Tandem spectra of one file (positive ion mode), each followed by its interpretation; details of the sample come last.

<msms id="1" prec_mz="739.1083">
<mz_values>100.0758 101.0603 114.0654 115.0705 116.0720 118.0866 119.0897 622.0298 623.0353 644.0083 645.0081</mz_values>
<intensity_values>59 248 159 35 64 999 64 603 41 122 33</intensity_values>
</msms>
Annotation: Low-mass fragments fit 118.0866 C5H12NO2+, 101.0603 C5H9O2+, 100.0758 C5H10NO+. Eluted at 17 s.

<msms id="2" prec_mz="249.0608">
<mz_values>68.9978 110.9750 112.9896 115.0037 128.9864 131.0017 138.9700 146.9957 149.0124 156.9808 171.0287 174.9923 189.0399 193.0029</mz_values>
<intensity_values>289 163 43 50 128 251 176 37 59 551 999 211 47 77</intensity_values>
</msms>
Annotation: C9H13O8+; most likely C9H12O8 as [M+H]+. No structure assigned. Much of the strong signal is not assigned to this ion. Eluted at 21 s.

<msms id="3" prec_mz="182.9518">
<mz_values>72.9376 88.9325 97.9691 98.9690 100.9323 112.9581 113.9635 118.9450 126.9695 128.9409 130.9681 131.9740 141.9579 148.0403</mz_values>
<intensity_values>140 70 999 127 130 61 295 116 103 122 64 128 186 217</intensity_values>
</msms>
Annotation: Reads as inorganic or metal-containing ion. Eluted at 28 s.
